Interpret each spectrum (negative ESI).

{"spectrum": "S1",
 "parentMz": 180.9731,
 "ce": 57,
 "peaks": [[59.0136, 4], [66.9579, 4], [68.9958, 7, "CF3-"], [71.0139, 11], [84.9911, 4, "CF3O-"], [86.9863, 5, "CHFNaO2-"], [89.0249, 5], [103.9195, 4], [104.9058, 4], [112.9857, 100, "C2F3O2-"], [114.0561, 17]]}
Annotation: [M-H+HCOONa]- of C2HF3O2, probably Trifluoroacetic acid, O=C(O)C(F)(F)F. This ion alone may not settle the call. Observed at 7.7 min.

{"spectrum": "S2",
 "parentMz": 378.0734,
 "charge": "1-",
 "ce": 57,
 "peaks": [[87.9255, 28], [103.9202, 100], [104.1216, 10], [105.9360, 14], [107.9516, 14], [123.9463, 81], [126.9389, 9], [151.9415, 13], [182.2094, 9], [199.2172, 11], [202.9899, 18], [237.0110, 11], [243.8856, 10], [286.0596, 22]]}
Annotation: Reads as inorganic or metal-containing ion. Observed at 7.7 min.

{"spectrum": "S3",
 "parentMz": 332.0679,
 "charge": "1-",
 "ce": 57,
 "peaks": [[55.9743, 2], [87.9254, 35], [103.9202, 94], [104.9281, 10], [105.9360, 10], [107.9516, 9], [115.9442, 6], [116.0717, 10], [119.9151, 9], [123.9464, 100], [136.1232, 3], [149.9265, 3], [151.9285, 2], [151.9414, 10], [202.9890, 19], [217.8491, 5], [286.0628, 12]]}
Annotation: Reads as inorganic or metal-containing ion. Observed at 7.7 min.

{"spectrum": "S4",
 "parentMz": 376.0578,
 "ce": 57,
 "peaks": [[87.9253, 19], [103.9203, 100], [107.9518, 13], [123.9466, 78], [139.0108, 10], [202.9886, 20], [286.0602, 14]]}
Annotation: Reads as inorganic or metal-containing ion. Observed at 7.7 min.

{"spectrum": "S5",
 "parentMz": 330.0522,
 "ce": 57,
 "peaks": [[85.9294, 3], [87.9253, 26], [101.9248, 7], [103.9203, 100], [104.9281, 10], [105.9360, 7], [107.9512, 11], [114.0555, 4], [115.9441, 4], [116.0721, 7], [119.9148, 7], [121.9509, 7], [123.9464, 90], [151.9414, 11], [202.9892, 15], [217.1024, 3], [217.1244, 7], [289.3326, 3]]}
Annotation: Reads as inorganic or metal-containing ion. Observed at 7.7 min.

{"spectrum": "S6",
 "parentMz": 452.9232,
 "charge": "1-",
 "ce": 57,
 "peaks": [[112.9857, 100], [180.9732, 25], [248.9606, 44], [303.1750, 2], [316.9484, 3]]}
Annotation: Reads as inorganic or metal-containing ion. Observed at 7.7 min.

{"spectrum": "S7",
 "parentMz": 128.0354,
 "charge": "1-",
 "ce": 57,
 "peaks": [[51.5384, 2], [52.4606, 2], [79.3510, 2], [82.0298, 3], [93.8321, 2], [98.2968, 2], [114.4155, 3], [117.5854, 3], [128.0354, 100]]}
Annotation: Ion formula C5H6NO3-; adduct and structure open. This scan alone may not settle the call. Observed at 7.7 min.

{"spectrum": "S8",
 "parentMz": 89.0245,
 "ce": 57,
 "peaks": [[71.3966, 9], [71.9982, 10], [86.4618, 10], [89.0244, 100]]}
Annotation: Ion formula probably C3H5O3-. This scan alone may not settle the call. Observed at 7.7 min.

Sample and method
Study organism: Eggerthella lenta
Acquired on: Thermo Q Exactive HF hybrid Orbitrap
Sample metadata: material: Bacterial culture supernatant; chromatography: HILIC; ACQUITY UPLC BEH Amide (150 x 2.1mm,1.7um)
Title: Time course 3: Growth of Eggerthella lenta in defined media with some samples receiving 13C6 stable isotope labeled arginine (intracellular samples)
